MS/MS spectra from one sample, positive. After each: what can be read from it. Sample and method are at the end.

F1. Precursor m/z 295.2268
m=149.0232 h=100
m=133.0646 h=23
The ion is C18H31O3+. The spectrum may be mixed. tR 1.0 min. CE 30.

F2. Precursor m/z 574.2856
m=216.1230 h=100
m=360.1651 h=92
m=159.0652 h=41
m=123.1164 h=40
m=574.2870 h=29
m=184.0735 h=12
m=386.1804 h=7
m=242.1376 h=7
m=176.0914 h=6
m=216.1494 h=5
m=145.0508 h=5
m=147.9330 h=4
Tentative composition C27H44NO12+. tR 1.0 min. CE 30.
Peak assignments: 123.1164 = C9H15+ | 159.0652 = C7H11O4+ | 176.0914 = C7H14NO4+ | 184.0735 = C9H12O4+• | 216.1230 = C10H18NO4+ | 242.1376 = C12H20NO4+ | 360.1651 = C16H26NO8+ | 386.1804 = C18H28NO8+ | 574.2870 = C27H44NO12+ precursor

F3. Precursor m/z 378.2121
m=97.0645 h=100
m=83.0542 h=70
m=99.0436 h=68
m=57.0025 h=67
Ion C17H32NO8+, likely [M+NH4]+ of C17H28O8; structure open. A better scan would help confirm this. tR 1.0 min. CE 30.
Peak assignments: 97.0645 = C6H9O+ | 99.0436 = C5H7O2+
Possible structures for C17H28O8 [M+NH4]+ (probability): C(OCC(COCC1CO1)(COCC1CO1)COCC1CO1)C1CO1 (34%) | CCC(=O)OCC(COC(=O)CC)(COC(=O)CC)COC(=O)CC (5%) | something else (61%)

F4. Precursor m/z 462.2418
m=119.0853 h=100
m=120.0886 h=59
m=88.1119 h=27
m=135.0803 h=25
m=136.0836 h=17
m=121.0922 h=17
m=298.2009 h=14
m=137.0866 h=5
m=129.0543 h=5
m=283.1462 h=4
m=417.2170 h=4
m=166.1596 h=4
Small ions: 135.0803 C9H11O+, 129.0543 C6H9O3+, 119.0853 C9H11+, 88.1119 C5H14N+. The spectrum may be mixed. tR 1.0 min. CE 30.

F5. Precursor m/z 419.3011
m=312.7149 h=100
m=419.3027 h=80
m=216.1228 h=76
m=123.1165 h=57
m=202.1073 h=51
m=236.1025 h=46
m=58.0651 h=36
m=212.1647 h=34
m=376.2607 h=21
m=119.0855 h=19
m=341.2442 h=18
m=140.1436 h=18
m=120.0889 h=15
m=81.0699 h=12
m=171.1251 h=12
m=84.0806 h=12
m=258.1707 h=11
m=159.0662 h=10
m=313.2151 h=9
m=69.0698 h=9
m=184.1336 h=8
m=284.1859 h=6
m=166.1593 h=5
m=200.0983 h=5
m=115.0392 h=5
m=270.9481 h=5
Small ions: 159.0662 C8H7N4+, 123.1165 C9H15+, 119.0855 C9H11+, 84.0806 C5H10N+, 81.0699 C6H9+, 69.0698 C5H9+, 58.0651 C3H8N+. The spectrum may be mixed. tR 1.0 min. CE 30.

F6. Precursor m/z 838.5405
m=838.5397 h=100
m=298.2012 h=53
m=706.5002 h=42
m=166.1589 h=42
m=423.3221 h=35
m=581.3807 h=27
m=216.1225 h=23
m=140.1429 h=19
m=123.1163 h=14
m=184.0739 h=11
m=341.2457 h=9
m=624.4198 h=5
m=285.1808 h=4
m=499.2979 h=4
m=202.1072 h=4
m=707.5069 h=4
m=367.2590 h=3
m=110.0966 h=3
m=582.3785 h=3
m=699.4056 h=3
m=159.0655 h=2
Small ions: 166.1589 C11H20N+, 140.1429 C9H18N+, 123.1163 C9H15+, 110.0966 C7H12N+. tR 1.0 min. CE 30.

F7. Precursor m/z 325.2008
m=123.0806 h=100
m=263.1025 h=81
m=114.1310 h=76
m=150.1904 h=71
Tentative composition C18H29O5+. A better scan would help confirm this. The spectrum may be mixed. tR 1.0 min. CE 30.

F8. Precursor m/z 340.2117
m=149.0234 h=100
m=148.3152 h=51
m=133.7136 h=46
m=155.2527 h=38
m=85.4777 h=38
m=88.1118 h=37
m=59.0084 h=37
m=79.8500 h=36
Tentative composition C18H30NO5+. Some main peaks are unassigned, so the spectrum may be mixed. tR 1.0 min. CE 30.

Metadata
Mass spectrometer: Thermo Orbitrap ID-X Tribrid
Study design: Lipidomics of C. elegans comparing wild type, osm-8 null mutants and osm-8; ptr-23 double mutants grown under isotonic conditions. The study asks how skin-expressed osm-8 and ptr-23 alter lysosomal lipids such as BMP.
Run type: pooled QC
Method: positive mode lipidomics, C18
Run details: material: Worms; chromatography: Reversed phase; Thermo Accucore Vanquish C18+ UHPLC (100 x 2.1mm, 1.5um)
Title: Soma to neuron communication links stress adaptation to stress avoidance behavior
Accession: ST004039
